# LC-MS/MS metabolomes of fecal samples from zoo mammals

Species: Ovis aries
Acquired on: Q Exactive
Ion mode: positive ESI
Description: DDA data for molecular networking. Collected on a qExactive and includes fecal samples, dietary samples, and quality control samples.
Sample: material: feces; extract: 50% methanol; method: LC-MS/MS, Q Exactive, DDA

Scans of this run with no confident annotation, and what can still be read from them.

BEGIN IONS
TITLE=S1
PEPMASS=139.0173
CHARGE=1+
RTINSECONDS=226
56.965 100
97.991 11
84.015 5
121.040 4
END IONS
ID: Reads as calcium adduct ion (CaC4H7N2O+). Confidence 0.92.

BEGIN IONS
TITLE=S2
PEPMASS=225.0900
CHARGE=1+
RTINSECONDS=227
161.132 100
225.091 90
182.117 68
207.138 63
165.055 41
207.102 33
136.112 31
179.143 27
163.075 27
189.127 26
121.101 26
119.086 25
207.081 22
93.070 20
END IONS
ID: Ion formula probably C15H13O2+. Much of the strong signal is not assigned to this ion.

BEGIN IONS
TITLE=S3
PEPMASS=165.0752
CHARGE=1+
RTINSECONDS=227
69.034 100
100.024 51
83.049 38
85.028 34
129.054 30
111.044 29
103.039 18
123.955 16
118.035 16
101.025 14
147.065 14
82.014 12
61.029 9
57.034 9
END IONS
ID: Ion C6H13O5+, likely [M+H]+ of C6H12O5; structure open. Confidence 0.84.
Peak assignments: 57.034: C3H5O+ | 61.029: C2H5O2+ | 69.034: C4H5O+ (C2H8O4 lost) | 83.049: C5H7O+ (CH6O4 lost) | 85.028: C4H5O2+ (C2H8O3 lost) | 103.039: C4H7O3+ (C2H6O2 lost) | 111.044: C6H7O2+ (3 H2O lost) | 129.054: C6H9O3+ (2 H2O lost) | 147.065: C6H11O4+ (H2O lost)
Candidates for C6H12O5 [M+H]+, with the chance of each: 2-deoxyglucose, O=CCC(O)C(O)C(O)CO, p=18% | 2-[(1R)-1,2-dihydroxyethyl]oxolane-3,4-diol, OCC(O)C1OCC(O)C1O, p=10% | Arabino-2-deoxyhexose, OCC1OC(O)CC(O)C1O, p=5% | none of these, p=67%

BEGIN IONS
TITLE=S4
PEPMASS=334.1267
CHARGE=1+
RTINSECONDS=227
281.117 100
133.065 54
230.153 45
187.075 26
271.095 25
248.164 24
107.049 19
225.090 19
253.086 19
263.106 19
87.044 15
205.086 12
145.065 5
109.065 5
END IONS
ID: Ion formula probably C17H20NO6+. Confidence 0.51.
Peak assignments: 87.044: C4H7O2+ | 107.049: C7H7O+ | 109.065: C7H9O+ | 133.065: C9H9O+ | 145.065: C10H9O+ | 187.075: C12H11O2+ | 205.086: C12H13O3+ | 225.090: C15H13O2+ | 253.086: C16H13O3+ (CH7NO3 lost)

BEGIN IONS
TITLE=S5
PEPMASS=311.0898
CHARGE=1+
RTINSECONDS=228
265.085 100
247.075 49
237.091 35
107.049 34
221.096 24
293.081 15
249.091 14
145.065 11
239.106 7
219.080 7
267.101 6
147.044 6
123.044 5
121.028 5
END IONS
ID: Ion C18H15O5+, likely [M+H]+ of C18H14O5; structure open. Confidence 0.88.
Peak assignments: 107.049: C7H7O+ | 121.028: C7H5O2+ | 123.044: C7H7O2+ | 145.065: C10H9O+ | 147.044: C9H7O2+ | 219.080: C16H11O+ (C2H4O4 lost) | 221.096: C16H13O+ (C2H2O4 lost) | 237.091: C16H13O2+ (C2H2O3 lost) | 239.106: C16H15O2+ (C2O3 lost) | 247.075: C17H11O2+ (CH2O2 + H2O lost) | 249.091: C17H13O2+ (CH2O3 lost) | 265.085: C17H13O3+ (CH2O2 lost) | 267.101: C17H15O3+ (CO2 lost) | 293.081: C18H13O4+ (H2O lost)

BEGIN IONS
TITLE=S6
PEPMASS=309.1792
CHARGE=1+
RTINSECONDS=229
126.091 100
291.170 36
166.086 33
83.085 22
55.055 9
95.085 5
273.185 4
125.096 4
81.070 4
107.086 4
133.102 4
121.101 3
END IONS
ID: Ion formula probably C16H25N2O4+. This spectrum alone may not be enough to confirm it. Confidence 0.58.
Peak assignments: 55.055: C4H7+ | 83.085: C6H11+ | 95.085: C7H11+ | 125.096: C8H13O+ | 126.091: C7H12NO+ | 166.086: C9H12NO2+ | 291.170: C16H23N2O3+ (H2O lost)

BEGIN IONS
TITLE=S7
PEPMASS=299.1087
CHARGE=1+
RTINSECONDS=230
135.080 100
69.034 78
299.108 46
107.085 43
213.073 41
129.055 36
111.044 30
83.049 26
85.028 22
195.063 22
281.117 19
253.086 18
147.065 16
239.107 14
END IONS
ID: Ion C12H20NaO7+, likely [M+Na]+ of C12H20O7; structure open. Confidence 0.79.
Peak assignments: 69.034: C4H5O+ | 83.049: C5H7O+ | 85.028: C4H5O2+ | 107.085: C8H11+ | 111.044: C6H7O2+ | 129.055: C6H9O3+ | 135.080: C9H11O+ | 147.065: C6H11O4+ | 195.063: C8H12NaO4+ | 213.073: C8H14NaO5+ (C4H6O2 lost) | 299.108: C12H20NaO7+ (precursor)
Candidates for C12H20O7 [M+Na]+, with the chance of each: 3R-[3R-(3R-Hydroxybutyryloxy)-butyryloxy)buteric acid, CC(O)CC(=O)OC(C)CC(=O)OC(C)CC(=O)O, p=49% | none of these, p=51%

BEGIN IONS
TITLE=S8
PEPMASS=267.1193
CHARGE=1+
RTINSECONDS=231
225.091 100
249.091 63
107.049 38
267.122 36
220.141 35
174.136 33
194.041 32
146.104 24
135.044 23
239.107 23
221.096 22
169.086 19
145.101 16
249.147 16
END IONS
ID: Ion formula probably C12H20NaO5+. This spectrum alone may not be enough to confirm it. Much of the strong signal is not assigned to this ion.

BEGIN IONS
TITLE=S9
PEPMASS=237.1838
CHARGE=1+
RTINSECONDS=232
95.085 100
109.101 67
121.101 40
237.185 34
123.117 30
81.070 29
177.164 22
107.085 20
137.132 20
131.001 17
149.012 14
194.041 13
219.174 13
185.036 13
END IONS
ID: Ion C15H25O2+, likely [M+H]+ of C15H24O2; structure open. Confidence 0.83.
Peak assignments: 81.070: C6H9+ | 95.085: C7H11+ | 107.085: C8H11+ | 109.101: C8H13+ | 121.101: C9H13+ | 123.117: C9H15+ | 137.132: C10H17+ | 177.164: C13H21+ (C2H4O2 lost) | 219.174: C15H23O+ (H2O lost) | 237.185: C15H25O2+ (precursor)

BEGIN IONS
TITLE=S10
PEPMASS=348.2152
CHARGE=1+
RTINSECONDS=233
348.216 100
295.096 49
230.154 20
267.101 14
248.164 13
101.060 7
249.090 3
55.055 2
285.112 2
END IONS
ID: Ion formula probably C20H30NO4+. This scan alone may not settle the call.

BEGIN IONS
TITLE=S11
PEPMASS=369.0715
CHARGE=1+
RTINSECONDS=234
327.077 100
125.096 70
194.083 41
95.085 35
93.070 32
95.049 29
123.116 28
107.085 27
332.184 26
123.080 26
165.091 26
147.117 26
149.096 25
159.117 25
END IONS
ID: By mass alone: 165.091 C10H13O2+, 159.117 C12H15+, 149.096 C10H13O+, 147.117 C11H15+, 125.096 C8H13O+, 123.116 C9H15+, 123.080 C8H11O+, 107.085 C8H11+, 95.085 C7H11+, 95.049 C6H7O+, 93.070 C7H9+.

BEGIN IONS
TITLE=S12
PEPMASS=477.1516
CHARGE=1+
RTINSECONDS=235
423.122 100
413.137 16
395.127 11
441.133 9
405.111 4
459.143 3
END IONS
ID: Ion C27H25O8+, likely [M+H]+ of C27H24O8; structure open. Confidence 0.90.
Peak assignments: 395.127: C26H19O4+ (CH6O4 lost) | 413.137: C26H21O5+ (CH2O2 + H2O lost) | 423.122: C27H19O5+ (3 H2O lost) | 441.133: C27H21O6+ (2 H2O lost)

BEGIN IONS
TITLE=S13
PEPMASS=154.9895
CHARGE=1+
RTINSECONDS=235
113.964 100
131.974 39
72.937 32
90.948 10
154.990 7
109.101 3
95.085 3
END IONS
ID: Likely inorganic or metal-containing ion. Confidence 0.80.

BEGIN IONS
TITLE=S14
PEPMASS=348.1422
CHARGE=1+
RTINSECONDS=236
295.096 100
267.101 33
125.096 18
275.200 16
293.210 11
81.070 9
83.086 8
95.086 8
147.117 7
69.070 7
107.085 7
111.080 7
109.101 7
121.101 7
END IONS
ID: Ion C18H22NO6+, likely [M+NH4]+ of C18H18O6; structure open. Confidence 0.87.
Peak assignments: 69.070: C5H9+ | 81.070: C6H9+ | 83.086: C6H11+ | 95.086: C7H11+ | 107.085: C8H11+ | 109.101: C8H13+ | 111.080: C7H11O+ | 121.101: C9H13+ | 125.096: C8H13O+ | 147.117: C11H15+ | 267.101: C17H15O3+ (CH7NO3 lost) | 295.096: C18H15O4+ (2 H2O + NH3 lost)

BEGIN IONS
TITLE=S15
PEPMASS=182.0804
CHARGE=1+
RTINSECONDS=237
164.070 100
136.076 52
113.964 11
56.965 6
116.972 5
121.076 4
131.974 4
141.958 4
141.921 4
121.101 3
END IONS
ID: Ion C9H12NO3+, likely [M+H]+ of C9H11NO3; structure open. Confidence 0.85.
Peak assignments: 136.076: C8H10NO+ (CH2O2 lost) | 164.070: C9H10NO2+ (H2O lost)
Candidates for C9H11NO3 [M+H]+, with the chance of each: Tyrosine, NC(Cc1ccc(O)cc1)C(=O)O, p=13% | none of these, p=87%

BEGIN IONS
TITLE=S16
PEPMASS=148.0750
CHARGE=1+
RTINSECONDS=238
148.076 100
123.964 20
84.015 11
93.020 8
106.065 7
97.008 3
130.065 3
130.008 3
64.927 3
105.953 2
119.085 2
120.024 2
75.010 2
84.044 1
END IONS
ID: Ion C9H10NO+, likely [M+H]+ of C9H9NO; structure open.

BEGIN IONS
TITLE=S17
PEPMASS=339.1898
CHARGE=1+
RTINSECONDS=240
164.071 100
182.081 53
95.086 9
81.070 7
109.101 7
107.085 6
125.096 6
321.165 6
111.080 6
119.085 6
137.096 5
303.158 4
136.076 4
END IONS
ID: Ion formula probably C17H27N2O5+. Confidence 0.51.
Peak assignments: 81.070: C6H9+ | 95.086: C7H11+ | 107.085: C8H11+ | 109.101: C8H13+ | 111.080: C7H11O+ | 119.085: C9H11+ | 125.096: C8H13O+ | 136.076: C8H10NO+ | 137.096: C9H13O+ | 164.071: C9H10NO2+ | 182.081: C9H12NO3+

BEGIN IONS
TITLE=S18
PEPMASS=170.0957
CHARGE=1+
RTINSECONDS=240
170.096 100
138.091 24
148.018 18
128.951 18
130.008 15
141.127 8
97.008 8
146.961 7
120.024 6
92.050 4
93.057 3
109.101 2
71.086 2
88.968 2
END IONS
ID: Ion formula probably C12H12N+.

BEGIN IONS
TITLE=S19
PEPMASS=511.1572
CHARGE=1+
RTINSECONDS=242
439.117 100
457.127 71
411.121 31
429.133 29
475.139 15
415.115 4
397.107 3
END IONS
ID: Ion formula probably C27H27O10+. Confidence 0.57.
Peak assignments: 411.121: C26H19O5+ | 429.133: C26H21O6+ (CH6O4 lost) | 439.117: C27H19O6+ (H8O4 lost) | 457.127: C27H21O7+ (3 H2O lost) | 475.139: C27H23O8+ (2 H2O lost)

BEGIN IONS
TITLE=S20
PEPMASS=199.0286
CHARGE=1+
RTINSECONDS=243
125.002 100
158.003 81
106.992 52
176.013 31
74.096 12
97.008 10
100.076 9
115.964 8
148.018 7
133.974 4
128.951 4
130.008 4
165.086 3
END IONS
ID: No confident match or formula.

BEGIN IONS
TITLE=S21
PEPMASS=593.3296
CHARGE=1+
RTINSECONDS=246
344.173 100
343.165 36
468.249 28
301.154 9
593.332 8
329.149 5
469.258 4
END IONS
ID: Ion C33H45N4O6+, likely [M+H]+ of C33H44N4O6; structure open. Confidence 0.72.
Peak assignments: 301.154: C17H21N2O3+ | 329.149: C18H21N2O4+ | 343.165: C19H23N2O4+ | 344.173: C19H24N2O4+• | 468.249: C26H34N3O5+ | 469.258: C28H37O6+ | 593.332: C33H45N4O6+ (precursor)
Candidates for C33H44N4O6 [M+H]+, with the chance of each: CCC1=C(C)C(Cc2[nH]c(C=C3N=C(CC4NC(=O)C(C)C4CC)C(C)=C3CCC(=O)O)c(CCC(=O)O)c2C)NC1=O (in silico), p=16% | none of these, p=84%

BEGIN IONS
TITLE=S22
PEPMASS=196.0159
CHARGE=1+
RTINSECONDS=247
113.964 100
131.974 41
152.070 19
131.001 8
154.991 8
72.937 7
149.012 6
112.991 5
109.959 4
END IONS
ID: Reads as iron adduct ion (FeC6H10N3O+). Confidence 0.86.

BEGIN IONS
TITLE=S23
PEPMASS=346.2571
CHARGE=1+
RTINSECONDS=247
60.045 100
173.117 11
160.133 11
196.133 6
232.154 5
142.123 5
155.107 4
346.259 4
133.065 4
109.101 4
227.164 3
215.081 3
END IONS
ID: Ion C18H36NO5+, likely [M+H]+ of C18H35NO5; structure open. This scan alone may not settle the call. Confidence 0.83.
Peak assignments: 60.045: C2H6NO+ | 142.123: C8H16NO+ | 155.107: C9H15O2+ | 160.133: C8H18NO2+ | 173.117: C9H17O3+ | 232.154: C11H22NO4+ | 346.259: C18H36NO5+ (precursor)
Candidates for C18H35NO5 [M+H]+, with the chance of each: Broussonetine D, O=C(CCCCO)CCCCCCCCC1NC(CO)C(O)C1O, p=25% | OCCCC(O)CCCCCC=CCCC1NC(CO)C(O)C1O (in silico), p=5% | none of these, p=70%

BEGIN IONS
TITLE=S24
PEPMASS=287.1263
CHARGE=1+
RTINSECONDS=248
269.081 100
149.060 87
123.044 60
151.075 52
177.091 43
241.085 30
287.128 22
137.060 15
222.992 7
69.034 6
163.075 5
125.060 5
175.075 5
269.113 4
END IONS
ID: Ion C17H19O4+, likely [M+H]+ of C17H18O4; structure open. Confidence 0.92.
Peak assignments: 69.034: C4H5O+ | 123.044: C7H7O2+ | 125.060: C7H9O2+ | 137.060: C8H9O2+ | 149.060: C9H9O2+ | 151.075: C9H11O2+ | 163.075: C10H11O2+ | 175.075: C11H11O2+ | 177.091: C11H13O2+ | 241.085: C15H13O3+ (C2H6O lost) | 287.128: C17H19O4+ (precursor)
Candidates for C17H18O4 [M+H]+, with the chance of each: 3-(2,4-dimethoxyphenyl)chroman-7-ol, COc1ccc(C2COc3cc(O)ccc3C2)c(OC)c1, p=19% | Oc1ccc(CCCc2ccc3c(c2)OCCO3)c(O)c1 (in silico), p=4% | 3-(3,4-dimethoxyphenyl)-3,4-dihydro-2H-1-benzopyran-7-ol, COc1ccc(C2COc3cc(O)ccc3C2)cc1OC, p=4% | none of these, p=73%

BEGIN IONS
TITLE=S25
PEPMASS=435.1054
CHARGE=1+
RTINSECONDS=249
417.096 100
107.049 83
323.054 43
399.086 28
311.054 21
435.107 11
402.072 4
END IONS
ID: Ion C24H19O8+, likely [M+H]+ of C24H18O8; structure open. Confidence 0.78.
Peak assignments: 107.049: C7H7O+ | 311.054: C17H11O6+ | 323.054: C18H11O6+ | 399.086: C24H15O6+ (2 H2O lost) | 417.096: C24H17O7+ (H2O lost) | 435.107: C24H19O8+ (precursor)

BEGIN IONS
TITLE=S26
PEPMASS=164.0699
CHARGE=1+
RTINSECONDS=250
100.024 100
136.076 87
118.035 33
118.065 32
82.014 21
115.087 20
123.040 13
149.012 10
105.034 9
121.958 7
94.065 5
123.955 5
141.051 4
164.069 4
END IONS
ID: Composition C9H10NO2+; not identified further. This scan alone may not settle the call. Much of the strong signal is not assigned to this ion.

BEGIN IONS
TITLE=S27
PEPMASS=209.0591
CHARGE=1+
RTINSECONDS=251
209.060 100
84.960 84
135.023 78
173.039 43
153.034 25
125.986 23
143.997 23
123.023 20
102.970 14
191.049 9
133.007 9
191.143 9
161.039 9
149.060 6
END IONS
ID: Losses from the precursor: H2O to 191.049, 2 H2O to 173.039.

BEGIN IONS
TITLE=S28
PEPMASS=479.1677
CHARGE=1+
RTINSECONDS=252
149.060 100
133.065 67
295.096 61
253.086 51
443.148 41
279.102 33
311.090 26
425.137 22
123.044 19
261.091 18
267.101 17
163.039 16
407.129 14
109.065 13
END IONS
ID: Ion C27H27O8+, likely [M+H]+ of C27H26O8; structure open. Confidence 0.85.
Peak assignments: 109.065: C7H9O+ | 123.044: C7H7O2+ | 133.065: C9H9O+ | 149.060: C9H9O2+ | 163.039: C9H7O3+ | 253.086: C16H13O3+ | 261.091: C18H13O2+ | 267.101: C17H15O3+ | 279.102: C18H15O3+ | 295.096: C18H15O4+ | 407.129: C27H19O4+ (H8O4 lost) | 425.137: C27H21O5+ (3 H2O lost) | 443.148: C27H23O6+ (2 H2O lost)

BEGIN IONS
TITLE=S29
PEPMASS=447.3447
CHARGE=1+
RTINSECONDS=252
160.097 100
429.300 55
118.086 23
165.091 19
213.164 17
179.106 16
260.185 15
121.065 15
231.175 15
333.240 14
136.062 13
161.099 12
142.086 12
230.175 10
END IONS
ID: Ion formula probably C28H47O4+. This scan alone may not settle the call. Much of the strong signal is not assigned to this ion.
